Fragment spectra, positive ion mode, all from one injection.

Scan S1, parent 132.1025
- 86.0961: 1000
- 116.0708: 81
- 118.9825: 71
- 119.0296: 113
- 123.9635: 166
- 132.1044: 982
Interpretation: Losses from the precursor: CH2O2 to 86.0961. Tentative formulas, best first: C6H14NO2+ (score 0.26, explains 56%). It comes off at 400 s.

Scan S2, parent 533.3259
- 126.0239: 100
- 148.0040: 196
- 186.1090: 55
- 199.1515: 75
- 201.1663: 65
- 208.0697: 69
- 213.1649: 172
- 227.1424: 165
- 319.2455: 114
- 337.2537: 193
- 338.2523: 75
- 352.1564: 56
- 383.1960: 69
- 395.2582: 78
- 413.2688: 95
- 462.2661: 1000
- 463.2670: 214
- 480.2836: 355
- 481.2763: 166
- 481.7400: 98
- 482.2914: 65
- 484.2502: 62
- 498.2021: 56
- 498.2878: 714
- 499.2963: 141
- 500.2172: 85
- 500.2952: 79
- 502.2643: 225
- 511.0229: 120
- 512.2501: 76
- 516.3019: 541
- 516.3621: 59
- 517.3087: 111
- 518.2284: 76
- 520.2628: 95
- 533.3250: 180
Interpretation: [M+NH4]+ of C26H45NO7S; probably Taurocholic acid, CC(CCC(=O)NCCS(=O)(=O)O)C1CCC2C3C(O)CC4CC(O)CCC4(C)C3CC(O)C12C or a near isomer. Likely class: Steroids and steroid derivatives. (p = 0.80). It comes off at 358 s.
Assigned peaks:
199.1515: C12H23S+
201.1663: C12H25S+
213.1649: C16H21+
227.1424: C16H19O+
319.2455: C21H35S+
395.2582: C18H39N2O5S+
413.2688: C18H41N2O6S+
462.2661: C26H40NO4S+ (H9NO3 lost)
498.2878: C26H44NO6S+ (H2O + NH3 lost)
499.2963: C26H45NO6S+•
517.3087: C26H47NO7S+•
533.3250: C26H49N2O7S+ (precursor)
Chance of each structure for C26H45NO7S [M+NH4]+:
Taurocholic acid, CC(CCC(=O)NCCS(=O)(=O)O)C1CCC2C3C(O)CC4CC(O)CCC4(C)C3CC(O)C12C 29%
CC(CCC(=O)NCCS(=O)(=O)O)C1CCC2C3(O)CCC4CC(O)CCC4(C)C3CC(O)C12C 9%
CC(CCC(=O)NCCS(=O)(=O)O)C1CCC2C3C(O)CC4CC(O)CCC4(C)C3(O)CCC12C 5%
CC1CC(O)CC2CC(O)C3C(CC(O)C4(C)C(C(C)CCC(=O)NCCS(=O)(=O)O)CCC34)C12 5%
CC(CCC(=O)NCCS(=O)(=O)O)C1C(O)CC2C3C(O)CC4CC(O)CCC4(C)C3CCC21C 4%
something else 48%

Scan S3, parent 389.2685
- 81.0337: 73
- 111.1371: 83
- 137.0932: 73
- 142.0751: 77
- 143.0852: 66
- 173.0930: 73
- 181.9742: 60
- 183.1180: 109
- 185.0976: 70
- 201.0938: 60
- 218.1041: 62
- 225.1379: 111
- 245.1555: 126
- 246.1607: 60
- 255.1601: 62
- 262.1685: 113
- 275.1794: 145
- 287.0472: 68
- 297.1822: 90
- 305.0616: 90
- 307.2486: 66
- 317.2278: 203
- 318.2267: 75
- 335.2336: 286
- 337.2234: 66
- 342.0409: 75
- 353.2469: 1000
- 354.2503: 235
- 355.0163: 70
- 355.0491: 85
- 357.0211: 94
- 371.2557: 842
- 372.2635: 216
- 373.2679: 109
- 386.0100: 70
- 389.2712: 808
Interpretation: Losses from the precursor: 2 H2O to 353.2469. Tentative formulas, best first: C24H37O4+ (score 0.91, explains 39%). If C24H37O4+: fragment formulas: 371.2557 C24H35O3+, 353.2469 C24H33O2+, 317.2278 C24H29+, 275.1794 C21H23+, 255.1601 C14H23O4+, 143.0852 C11H11+, 81.0337 C5H5O+. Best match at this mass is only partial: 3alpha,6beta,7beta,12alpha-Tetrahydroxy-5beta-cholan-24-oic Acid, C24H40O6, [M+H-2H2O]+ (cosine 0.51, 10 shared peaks). It comes off at 385 s.

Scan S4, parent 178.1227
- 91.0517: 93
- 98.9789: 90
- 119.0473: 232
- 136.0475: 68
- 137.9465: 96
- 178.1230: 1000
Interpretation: Ion formula C11H16NO+; adduct and structure open. It comes off at 394 s.

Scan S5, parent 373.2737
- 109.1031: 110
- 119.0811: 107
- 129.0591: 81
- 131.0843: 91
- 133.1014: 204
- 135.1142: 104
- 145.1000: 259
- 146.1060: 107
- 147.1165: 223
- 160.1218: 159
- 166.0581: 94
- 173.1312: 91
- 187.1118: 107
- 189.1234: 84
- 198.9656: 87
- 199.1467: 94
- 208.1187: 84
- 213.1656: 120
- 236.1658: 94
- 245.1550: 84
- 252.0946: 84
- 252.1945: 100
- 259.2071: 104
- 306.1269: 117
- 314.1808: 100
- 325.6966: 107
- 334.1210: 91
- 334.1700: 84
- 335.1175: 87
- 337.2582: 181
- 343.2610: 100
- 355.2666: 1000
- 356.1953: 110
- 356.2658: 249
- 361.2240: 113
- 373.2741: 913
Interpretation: Ion formula C24H37O3+; adduct and structure open. It comes off at 390 s.

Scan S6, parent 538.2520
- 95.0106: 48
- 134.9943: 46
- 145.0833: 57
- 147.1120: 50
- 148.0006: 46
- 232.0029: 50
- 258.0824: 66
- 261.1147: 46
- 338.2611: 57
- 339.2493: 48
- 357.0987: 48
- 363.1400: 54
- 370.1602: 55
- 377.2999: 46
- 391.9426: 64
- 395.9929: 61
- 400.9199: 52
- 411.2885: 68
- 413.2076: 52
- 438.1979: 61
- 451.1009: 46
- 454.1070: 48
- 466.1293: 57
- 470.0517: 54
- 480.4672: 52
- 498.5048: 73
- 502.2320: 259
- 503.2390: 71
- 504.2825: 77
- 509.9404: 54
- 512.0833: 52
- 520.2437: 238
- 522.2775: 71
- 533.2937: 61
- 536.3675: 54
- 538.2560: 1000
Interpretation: Losses from the precursor: 2 H2O to 502.2320. It comes off at 398 s.

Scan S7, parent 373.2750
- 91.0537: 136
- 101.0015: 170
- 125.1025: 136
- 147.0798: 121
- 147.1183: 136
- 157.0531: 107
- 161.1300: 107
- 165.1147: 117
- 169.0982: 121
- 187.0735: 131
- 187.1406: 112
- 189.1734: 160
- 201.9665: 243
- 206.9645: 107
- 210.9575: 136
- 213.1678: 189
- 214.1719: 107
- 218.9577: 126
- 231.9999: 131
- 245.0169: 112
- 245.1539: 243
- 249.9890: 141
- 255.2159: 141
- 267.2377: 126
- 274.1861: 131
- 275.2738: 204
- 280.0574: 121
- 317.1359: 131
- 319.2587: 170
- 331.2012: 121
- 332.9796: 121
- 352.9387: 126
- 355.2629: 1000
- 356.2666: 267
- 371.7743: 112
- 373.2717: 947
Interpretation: Best ion formula, uncertain: C24H37O3+. Some main peaks are unassigned, so the spectrum may be mixed. It comes off at 413 s.

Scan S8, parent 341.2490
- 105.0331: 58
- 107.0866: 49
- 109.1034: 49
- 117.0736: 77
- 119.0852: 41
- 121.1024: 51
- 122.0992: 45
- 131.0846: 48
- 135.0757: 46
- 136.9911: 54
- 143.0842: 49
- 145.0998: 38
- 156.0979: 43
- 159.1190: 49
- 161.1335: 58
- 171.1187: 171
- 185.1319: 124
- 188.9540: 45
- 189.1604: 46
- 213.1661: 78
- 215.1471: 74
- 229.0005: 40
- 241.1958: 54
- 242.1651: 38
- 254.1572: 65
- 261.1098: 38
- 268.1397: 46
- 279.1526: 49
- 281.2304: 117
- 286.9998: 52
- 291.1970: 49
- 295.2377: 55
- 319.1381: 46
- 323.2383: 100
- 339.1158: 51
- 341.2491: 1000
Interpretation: Losses from the precursor: H2O to 323.2383. It comes off at 382 s.

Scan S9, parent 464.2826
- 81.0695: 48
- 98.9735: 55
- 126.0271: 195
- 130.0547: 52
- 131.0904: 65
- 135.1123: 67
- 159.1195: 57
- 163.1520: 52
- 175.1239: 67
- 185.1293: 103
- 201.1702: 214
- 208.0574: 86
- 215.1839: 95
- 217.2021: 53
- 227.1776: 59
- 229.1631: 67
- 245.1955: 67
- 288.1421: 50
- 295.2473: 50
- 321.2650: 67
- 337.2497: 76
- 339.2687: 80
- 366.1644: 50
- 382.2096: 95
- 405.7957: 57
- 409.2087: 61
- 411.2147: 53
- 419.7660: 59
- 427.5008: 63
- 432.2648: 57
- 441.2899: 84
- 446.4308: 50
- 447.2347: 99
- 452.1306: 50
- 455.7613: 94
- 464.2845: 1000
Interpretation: Ion formula C26H42NO4S+; adduct and structure open. This scan alone may not settle the call. It comes off at 389 s.

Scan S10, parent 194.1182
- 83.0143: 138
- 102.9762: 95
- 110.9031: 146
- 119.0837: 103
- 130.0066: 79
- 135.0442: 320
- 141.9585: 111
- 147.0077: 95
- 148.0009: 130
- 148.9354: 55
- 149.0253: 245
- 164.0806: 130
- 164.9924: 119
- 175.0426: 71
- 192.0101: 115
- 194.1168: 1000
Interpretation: Best ion formula, uncertain: C11H16NO2+. This scan alone may not settle the call. It comes off at 367 s.

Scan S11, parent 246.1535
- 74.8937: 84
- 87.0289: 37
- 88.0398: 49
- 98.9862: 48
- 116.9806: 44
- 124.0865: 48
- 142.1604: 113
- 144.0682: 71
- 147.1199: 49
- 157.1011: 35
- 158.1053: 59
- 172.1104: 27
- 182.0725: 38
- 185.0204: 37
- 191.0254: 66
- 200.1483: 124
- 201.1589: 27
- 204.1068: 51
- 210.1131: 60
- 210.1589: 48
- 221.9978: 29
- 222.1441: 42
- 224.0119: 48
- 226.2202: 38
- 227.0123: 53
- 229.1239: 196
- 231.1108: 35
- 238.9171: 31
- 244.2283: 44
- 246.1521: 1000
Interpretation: Ion formula C12H24NO2S+; adduct and structure open. This scan alone may not settle the call. It comes off at 365 s.

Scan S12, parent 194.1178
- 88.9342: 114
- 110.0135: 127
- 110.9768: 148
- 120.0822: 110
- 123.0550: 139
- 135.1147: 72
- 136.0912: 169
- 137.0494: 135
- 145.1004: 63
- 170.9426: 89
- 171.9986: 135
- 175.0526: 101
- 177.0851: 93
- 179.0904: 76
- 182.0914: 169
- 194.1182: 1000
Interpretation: Best ion formula, uncertain: C11H16NO2+. This scan alone may not settle the call. Some main peaks are unassigned, so the spectrum may be mixed. It comes off at 368 s.

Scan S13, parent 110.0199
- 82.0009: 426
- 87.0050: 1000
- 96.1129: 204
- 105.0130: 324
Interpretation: Reads as magnesium adduct ion (MgC2H7O2Na+). This scan alone may not settle the call. (p = 0.79). It comes off at 364 s.

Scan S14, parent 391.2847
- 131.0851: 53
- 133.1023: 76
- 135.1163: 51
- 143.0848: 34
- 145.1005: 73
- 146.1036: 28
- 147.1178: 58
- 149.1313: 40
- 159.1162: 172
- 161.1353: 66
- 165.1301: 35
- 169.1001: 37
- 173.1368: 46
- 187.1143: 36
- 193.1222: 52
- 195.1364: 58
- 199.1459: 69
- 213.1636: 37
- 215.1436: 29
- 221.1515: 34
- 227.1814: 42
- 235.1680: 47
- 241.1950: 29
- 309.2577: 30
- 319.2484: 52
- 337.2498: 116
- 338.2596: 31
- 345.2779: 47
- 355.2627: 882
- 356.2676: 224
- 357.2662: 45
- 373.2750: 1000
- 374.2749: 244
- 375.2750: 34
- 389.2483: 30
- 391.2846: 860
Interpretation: [M+H-H2O]+ of C24H40O5; a weak lead is cholic acid, CC(CCC(=O)O)C1CCC2C3C(O)CC4CC(O)CCC4(C)C3CC(O)C12C or something close to it. Likely class: Steroids and steroid derivatives. (p = 0.57). It comes off at 390 s.
Assigned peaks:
131.0851: C10H11+
135.1163: C10H15+
145.1005: C11H13+
159.1162: C12H15+
193.1222: C12H17O2+
235.1680: C15H23O2+
345.2779: C23H37O2+ (CH2O2 lost)
355.2627: C24H35O2+ (2 H2O lost)
373.2750: C24H37O3+ (H2O lost)
391.2846: C24H39O4+ (precursor)
Chance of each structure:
3beta-Hydroxy-11-oxo-5beta-cholan-24-oic Acid, CC(CCC(=O)O)C1CCC2C3CCC4CC(O)CCC4(C)C3C(=O)CC12C as [M+H]+ 6%
cholic acid, CC(CCC(=O)O)C1CCC2C3C(O)CC4CC(O)CCC4(C)C3CC(O)C12C as [M+H-H2O]+ 4%
3a,7k-chenodeoxy-cholic-acid, CC(CCC(=O)O)C1CCC2C3C(=O)CC4CC(O)CCC4(C)C3CCC12C as [M+H]+ 4%
something else 86%

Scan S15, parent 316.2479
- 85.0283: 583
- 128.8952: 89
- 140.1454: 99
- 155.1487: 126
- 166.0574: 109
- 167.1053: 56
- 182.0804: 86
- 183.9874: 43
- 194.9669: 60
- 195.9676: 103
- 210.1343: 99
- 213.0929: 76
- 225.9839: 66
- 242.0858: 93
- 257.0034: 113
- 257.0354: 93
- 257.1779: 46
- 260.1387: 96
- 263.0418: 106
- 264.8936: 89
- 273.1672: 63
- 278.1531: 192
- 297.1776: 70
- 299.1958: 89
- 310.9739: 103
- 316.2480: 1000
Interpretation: Best ion formula, uncertain: C17H34NO4+. It comes off at 385 s.

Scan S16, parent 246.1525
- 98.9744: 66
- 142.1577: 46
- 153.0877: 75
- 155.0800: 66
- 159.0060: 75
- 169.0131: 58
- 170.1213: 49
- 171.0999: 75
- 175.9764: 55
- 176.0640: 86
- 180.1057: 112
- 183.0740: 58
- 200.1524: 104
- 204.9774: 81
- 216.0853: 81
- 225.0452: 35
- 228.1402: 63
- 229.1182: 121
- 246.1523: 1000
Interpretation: Best ion formula, uncertain: C12H24NO2S+. This scan alone may not settle the call. It comes off at 368 s.

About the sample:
Instrument: maXis
Run type: pooled QC
Dataset: CalTech murine model autism study
